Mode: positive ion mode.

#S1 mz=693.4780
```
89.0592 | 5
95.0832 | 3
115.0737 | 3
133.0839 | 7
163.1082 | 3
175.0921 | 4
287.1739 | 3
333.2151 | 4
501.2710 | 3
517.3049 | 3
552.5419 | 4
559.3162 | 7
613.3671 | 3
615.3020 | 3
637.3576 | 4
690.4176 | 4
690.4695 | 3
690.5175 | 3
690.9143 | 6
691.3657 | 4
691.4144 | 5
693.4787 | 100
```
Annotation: Best ion formula, uncertain: C36H69O12+. This scan alone may not settle the call. Eluted at 391 s.

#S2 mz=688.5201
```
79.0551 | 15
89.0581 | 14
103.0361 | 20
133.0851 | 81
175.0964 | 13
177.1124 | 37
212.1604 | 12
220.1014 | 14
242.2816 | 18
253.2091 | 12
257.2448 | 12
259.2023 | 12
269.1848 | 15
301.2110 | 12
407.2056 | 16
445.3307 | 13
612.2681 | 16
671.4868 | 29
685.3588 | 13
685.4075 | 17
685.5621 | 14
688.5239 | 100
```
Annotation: Best ion formula, uncertain: C34H74NO12+. This scan alone may not settle the call. Eluted at 392 s.

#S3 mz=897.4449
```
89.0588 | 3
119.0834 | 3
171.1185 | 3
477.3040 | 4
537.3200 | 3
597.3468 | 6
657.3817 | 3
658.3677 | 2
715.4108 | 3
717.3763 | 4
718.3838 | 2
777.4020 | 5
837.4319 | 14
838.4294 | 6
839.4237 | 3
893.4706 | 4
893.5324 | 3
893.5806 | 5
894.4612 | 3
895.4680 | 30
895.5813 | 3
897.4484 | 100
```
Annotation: Mass differences fit C6H12O6 to 717.3763. Best ion formula, uncertain: C43H70NaO18+. This scan alone may not settle the call. Eluted at 392 s.

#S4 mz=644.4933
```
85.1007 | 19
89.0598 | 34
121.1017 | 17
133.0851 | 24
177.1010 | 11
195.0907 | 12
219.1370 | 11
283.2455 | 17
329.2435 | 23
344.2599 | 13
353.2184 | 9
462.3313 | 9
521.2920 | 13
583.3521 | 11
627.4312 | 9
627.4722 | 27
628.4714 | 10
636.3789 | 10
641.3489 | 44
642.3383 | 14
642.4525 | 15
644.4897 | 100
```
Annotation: Best ion formula, uncertain: C32H70NO11+. Eluted at 392 s.

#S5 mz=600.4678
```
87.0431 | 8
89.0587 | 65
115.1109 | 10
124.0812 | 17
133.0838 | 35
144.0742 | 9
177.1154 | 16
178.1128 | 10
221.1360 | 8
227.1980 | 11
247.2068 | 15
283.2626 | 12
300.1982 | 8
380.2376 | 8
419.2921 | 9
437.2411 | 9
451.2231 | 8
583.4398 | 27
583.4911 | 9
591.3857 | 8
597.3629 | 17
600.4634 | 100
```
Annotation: Mass differences fit NH3 to 583.4398. Composition C30H66NO10+; not identified further. Eluted at 392 s.

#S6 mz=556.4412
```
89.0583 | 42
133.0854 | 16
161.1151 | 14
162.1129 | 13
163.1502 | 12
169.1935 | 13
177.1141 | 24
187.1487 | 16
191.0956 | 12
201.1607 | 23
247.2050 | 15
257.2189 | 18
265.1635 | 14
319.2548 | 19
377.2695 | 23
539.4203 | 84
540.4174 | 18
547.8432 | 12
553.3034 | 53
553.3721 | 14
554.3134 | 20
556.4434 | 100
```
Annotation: Assigned ions: 247.2050 C17H27O+, 187.1487 C14H19+, 133.0854 C6H13O3+. Best ion formula, uncertain: C28H62NO9+. Eluted at 393 s.

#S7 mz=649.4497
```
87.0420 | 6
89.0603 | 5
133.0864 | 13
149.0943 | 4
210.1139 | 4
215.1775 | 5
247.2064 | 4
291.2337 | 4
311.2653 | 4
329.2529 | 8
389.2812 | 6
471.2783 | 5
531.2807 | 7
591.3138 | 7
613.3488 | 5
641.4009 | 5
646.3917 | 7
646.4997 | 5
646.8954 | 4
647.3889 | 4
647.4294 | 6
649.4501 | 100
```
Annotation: Best ion formula, uncertain: C32H66NaO11+. This scan alone may not settle the call. Eluted at 393 s.

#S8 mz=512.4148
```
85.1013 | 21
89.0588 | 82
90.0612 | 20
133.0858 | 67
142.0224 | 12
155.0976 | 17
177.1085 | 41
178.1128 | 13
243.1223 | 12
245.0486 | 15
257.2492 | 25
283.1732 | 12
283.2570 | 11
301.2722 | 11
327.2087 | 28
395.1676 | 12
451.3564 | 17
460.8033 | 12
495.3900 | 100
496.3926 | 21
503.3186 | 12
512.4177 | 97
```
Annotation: Peaks explained: 495.3900 C26H55O8+, 133.0858 C6H13O3+, 89.0588 C4H9O2+. Best ion formula, uncertain: C26H58NO8+. (p = 0.60). Eluted at 394 s.
Ranked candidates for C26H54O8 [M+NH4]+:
Dodecylheptaglycol, CCCCCCCCCCCCOCCOCCOCCOCCOCCOCCOCCO: 0.38
none of these: 0.62

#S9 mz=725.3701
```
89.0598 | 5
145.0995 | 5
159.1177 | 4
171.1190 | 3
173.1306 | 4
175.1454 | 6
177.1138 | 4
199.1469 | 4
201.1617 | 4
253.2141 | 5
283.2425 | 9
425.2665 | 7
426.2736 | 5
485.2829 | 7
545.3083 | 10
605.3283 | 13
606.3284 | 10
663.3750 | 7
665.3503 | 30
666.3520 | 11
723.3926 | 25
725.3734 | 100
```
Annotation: Mass differences fit C2H4O2 to 665.3503, C6H12O6 to 545.3083. Best ion formula, uncertain: C35H58NaO14+. This scan alone may not settle the call. (p = 0.79). Eluted at 395 s.

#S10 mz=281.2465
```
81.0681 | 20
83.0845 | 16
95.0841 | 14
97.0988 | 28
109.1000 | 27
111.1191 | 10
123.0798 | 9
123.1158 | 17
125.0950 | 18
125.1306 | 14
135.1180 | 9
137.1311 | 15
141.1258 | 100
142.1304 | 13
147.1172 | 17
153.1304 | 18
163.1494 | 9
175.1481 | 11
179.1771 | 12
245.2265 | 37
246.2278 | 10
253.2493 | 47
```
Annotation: Composition C18H33O2+; not identified further. This scan alone may not settle the call. Eluted at 397 s.

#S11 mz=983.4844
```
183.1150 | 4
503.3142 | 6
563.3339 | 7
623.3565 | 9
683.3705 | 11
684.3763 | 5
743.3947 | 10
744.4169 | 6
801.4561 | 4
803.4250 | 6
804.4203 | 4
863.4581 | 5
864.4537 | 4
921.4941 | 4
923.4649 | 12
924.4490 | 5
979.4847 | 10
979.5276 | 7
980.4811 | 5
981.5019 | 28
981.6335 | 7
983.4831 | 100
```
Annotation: Mass differences fit C2H4O2 to 923.4649. Best ion formula, uncertain: C47H76NaO20+. This scan alone may not settle the call. (p = 0.79). Eluted at 398 s.

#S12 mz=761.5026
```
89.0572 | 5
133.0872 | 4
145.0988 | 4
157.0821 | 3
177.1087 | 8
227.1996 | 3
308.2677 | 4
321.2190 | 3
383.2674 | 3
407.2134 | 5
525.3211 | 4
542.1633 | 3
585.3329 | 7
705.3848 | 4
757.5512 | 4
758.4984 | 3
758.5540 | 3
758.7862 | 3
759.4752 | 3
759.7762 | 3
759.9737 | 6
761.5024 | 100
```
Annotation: Best ion formula, uncertain: C40H73O13+. This scan alone may not settle the call. Eluted at 399 s.

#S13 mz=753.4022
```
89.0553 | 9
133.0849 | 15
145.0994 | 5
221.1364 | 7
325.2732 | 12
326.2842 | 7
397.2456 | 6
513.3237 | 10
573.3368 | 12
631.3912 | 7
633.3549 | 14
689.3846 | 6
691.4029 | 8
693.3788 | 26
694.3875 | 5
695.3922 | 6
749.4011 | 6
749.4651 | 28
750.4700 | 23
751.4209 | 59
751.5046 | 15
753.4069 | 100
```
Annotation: Mass differences fit C2H4O2 to 693.3788, CH2O2 + H2O to 689.3846, C6H12O6 to 573.3368. No confident formula. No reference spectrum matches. Eluted at 399 s.

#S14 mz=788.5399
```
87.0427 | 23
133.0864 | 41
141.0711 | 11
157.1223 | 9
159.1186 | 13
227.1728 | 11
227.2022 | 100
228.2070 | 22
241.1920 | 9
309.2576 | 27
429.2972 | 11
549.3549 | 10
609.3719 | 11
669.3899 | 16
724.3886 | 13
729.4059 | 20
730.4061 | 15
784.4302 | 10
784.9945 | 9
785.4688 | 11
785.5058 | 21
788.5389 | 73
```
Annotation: Composition C38H78NO15+; not identified further. This scan alone may not settle the call. Eluted at 400 s.

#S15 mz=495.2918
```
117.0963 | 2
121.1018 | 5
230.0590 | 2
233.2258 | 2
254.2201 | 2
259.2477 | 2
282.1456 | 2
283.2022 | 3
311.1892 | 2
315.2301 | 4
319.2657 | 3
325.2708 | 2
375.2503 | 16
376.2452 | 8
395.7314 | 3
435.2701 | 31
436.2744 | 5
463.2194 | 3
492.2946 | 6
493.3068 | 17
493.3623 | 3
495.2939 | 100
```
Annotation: Mass differences fit C2H4O2 to 435.2701, C6H12O6 to 315.2301. Best ion formula, uncertain: C25H44NaO8+. (p = 0.58). Eluted at 400 s.

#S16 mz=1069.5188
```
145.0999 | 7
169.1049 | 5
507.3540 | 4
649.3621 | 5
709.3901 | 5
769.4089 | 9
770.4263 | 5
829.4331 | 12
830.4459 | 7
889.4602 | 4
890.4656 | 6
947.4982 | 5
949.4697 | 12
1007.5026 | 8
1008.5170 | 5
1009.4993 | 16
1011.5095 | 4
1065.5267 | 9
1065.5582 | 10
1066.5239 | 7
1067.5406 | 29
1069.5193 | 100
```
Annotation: Mass differences fit C2H4O2 to 1009.4993. Fragment formulas: 949.4697 C47H74NaO18+, 829.4331 C43H66NaO14+. Best ion formula, uncertain: C51H82NaO22+. (p = 0.60). Eluted at 400 s.

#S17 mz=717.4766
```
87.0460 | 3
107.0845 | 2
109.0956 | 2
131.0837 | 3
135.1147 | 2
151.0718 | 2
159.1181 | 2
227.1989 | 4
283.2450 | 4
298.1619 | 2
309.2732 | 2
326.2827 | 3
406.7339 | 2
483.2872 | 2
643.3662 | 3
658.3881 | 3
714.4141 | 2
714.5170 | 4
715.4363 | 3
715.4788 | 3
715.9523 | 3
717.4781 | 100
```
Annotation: Best ion formula, uncertain: C38H69O12+. This scan alone may not settle the call. Eluted at 400 s.

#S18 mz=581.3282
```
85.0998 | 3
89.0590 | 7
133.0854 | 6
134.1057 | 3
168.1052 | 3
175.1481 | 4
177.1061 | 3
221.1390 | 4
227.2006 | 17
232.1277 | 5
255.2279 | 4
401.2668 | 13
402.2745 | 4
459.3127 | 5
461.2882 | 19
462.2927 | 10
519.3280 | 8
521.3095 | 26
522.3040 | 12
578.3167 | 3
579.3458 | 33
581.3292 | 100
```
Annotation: Mass differences fit C6H12O6 to 401.2668. Best ion formula, uncertain: C29H50NaO10+. (p = 0.57). Eluted at 402 s.

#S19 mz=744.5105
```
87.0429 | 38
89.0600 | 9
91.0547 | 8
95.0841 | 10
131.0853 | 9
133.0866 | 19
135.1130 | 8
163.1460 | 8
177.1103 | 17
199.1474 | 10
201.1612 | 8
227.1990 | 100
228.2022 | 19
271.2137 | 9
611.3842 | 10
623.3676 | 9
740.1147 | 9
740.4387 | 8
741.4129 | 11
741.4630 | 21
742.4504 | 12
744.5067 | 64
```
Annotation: Best ion formula, uncertain: C36H74NO14+. (p = 0.58). Eluted at 402 s.
Ranked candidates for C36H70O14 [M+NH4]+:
O=C(OCC(O)CO)C(CC(O)CO)C(CC(O)CO)C(CC(O)CO)C(CCCC=CCCCCCCCCCC(O)CO)CC(O)CO: 0.14
CCCCCCCCCCCC(=O)OCCOCCOCCOCCOCCOCCOCCOCCOCCOCCOCCOC(C)=O: 0.09
CCCCCCCCCCCC(=O)OCCOCCOCCOCCOCCOCCOCCOCCOCCOCCOCCC(=O)OC: 0.07
O=C(O)C(CC(O)CO)C(CC(O)CO)C(CC(O)CO)C(CC(O)CO)C(CCC=CCCCCCCCCCC(O)CO)CC(O)CO: 0.04
none of these: 0.66

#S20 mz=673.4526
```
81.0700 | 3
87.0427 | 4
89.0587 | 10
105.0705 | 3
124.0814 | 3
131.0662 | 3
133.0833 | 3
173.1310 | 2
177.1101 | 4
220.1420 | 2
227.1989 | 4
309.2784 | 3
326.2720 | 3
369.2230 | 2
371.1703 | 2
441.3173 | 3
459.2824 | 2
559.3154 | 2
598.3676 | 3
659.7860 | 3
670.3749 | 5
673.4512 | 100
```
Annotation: Best ion formula, uncertain: C36H65O11+. This scan alone may not settle the call. Eluted at 402 s.

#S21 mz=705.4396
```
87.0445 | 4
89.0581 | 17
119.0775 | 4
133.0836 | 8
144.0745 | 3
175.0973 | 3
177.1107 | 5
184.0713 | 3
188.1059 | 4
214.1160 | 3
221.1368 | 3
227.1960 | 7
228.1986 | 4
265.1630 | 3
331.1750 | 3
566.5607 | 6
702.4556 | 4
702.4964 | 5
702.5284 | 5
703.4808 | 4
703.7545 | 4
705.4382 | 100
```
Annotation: Best ion formula, uncertain: C34H66NaO13+. This scan alone may not settle the call. Eluted at 403 s.

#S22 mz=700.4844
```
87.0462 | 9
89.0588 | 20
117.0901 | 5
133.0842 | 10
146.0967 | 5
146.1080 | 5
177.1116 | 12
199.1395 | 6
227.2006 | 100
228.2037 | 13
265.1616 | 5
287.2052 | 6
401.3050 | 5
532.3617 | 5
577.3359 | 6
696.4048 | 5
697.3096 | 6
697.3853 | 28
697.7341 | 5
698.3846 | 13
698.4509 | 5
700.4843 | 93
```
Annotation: Tentatively CCCCCCCCCCCC(=O)OCCOCCOCCOCCOCCOCCOCCOCCOCCOCCOC(C)=O or a related isomer (C34H66O13, [M+NH4]+). This scan alone may not settle the call. (p = 0.69). Eluted at 403 s.
Ranked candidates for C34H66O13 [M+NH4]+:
CCCCCCCCCCCC(=O)OCCOCCOCCOCCOCCOCCOCCOCCOCCOCCOC(C)=O: 0.69
CCCCCCCCCCCC(=O)OCCOCCOCCOCCOCCOCCOCCOCCOCCOCCC(=O)OC: 0.03
none of these: 0.28

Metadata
Organism: Homo sapiens
Instrument: maXis
Preparation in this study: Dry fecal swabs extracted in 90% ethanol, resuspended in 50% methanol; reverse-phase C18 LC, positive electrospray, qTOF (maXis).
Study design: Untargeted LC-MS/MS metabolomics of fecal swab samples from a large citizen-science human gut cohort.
Sample metadata: extract: 90% ethanol, resuspended in 50% methanol; material: feces
Dataset: AmericanGut3K dataset
Tags: Fecal
